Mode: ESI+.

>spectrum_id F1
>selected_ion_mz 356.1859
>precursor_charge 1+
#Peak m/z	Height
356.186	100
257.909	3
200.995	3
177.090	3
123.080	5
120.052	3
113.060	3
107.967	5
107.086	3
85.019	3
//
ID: Tentative composition C21H26NO4+. It comes off at 4.3 min.

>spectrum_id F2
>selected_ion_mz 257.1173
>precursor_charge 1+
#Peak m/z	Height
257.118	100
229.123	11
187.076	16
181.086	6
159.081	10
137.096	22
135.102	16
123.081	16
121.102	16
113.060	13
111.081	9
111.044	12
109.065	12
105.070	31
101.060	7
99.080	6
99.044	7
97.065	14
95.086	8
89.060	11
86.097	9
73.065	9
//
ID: Precursor loses CO to 229.123. Fragments with one fitting formula: 137.096 C9H13O+, 135.102 C6H15O3+, 121.102 C9H13+, 113.060 C6H9O2+, 111.081 C7H11O+, 111.044 C6H7O2+, 109.065 C7H9O+, 105.070 C8H9+, 101.060 C5H9O2+, 95.086 C7H11+, 89.060 C4H9O2+, 86.097 C5H12N+, 73.065 C4H9O+. Possible markers: 89.060 (polyethylene glycol unit), 86.097 (leucine or isoleucine immonium). It comes off at 4.7 min.

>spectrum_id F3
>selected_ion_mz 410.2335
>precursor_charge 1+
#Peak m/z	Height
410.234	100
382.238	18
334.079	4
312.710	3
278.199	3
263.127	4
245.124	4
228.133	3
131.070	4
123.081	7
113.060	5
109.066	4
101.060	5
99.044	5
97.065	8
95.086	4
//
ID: Precursor loses CO to 382.238. Fragments with one fitting formula: 131.070 C6H11O3+, 113.060 C6H9O2+, 109.066 C7H9O+, 101.060 C5H9O2+, 99.044 C5H7O2+, 97.065 C6H9O+, 95.086 C7H11+. It comes off at 4.8 min.

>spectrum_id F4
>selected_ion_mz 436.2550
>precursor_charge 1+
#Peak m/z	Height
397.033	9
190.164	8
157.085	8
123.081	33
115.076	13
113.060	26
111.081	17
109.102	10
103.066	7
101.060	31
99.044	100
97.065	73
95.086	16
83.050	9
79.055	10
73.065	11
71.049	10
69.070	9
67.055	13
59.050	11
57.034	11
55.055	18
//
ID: Ion C20H38NO9+, likely [M+NH4]+ of C20H34O9; structure open. Estimated probability 0.78. It comes off at 4.8 min.
Peak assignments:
- 55.055: C4H7+
- 57.034: C3H5O+
- 59.050: C3H7O+
- 67.055: C5H7+
- 69.070: C5H9+
- 71.049: C4H7O+
- 73.065: C4H9O+
- 79.055: C6H7+
- 83.050: C5H7O+
- 95.086: C7H11+
- 97.065: C6H9O+
- 99.044: C5H7O2+
- 101.060: C5H9O2+
- 109.102: C8H13+
- 111.081: C7H11O+
- 113.060: C6H9O2+
- 115.076: C6H11O2+
- 157.085: C8H13O3+

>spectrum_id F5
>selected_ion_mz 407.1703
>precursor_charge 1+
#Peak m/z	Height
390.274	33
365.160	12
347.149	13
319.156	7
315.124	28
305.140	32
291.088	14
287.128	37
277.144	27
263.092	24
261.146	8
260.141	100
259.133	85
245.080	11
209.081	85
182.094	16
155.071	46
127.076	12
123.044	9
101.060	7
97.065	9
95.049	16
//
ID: Tentative composition C21H27O8+. Estimated probability 0.81. It comes off at 5.1 min.
Peak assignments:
- 95.049: C6H7O+
- 97.065: C6H9O+
- 101.060: C5H9O2+
- 123.044: C7H7O2+
- 127.076: C7H11O2+
- 155.071: C8H11O3+
- 182.094: C10H14O3+•
- 209.081: C11H13O4+
- 245.080: C14H13O4+
- 259.133: C16H19O3+
- 260.141: C16H20O3+•
- 263.092: C14H15O5+
- 277.144: C16H21O4+
- 287.128: C17H19O4+
- 291.088: C15H15O6+
- 305.140: C17H21O5+
- 315.124: C18H19O5+ (C3H8O3 lost)
- 319.156: C18H23O5+ (C3H4O3 lost)
- 347.149: C19H23O6+ (C2H4O2 lost)
- 365.160: C19H25O7+ (C2H2O lost)

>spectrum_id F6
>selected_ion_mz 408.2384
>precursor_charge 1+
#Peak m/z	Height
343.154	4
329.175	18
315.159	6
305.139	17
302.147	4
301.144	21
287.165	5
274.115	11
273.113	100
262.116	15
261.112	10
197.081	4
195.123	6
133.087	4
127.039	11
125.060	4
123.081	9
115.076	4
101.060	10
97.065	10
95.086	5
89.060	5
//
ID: Tentative composition C22H34NO6+. Some main peaks are unassigned, so the spectrum may be mixed. It comes off at 5.2 min.

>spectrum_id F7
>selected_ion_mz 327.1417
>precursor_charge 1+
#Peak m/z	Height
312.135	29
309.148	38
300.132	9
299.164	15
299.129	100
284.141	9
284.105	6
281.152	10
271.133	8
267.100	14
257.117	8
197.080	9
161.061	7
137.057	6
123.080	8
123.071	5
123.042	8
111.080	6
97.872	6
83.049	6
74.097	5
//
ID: Tentative composition C14H24NaO7+. This spectrum alone may not be enough to confirm it. It comes off at 7.1 min.

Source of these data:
Sample origin: Homo sapiens
Mass spectrometer: Q Exactive
Material: tooth crown (enamel and dentin)
Treatment: peroxymonosulfate bleaching
Method: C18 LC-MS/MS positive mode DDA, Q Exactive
Study: phase 3 300 human teeth samples
Keywords: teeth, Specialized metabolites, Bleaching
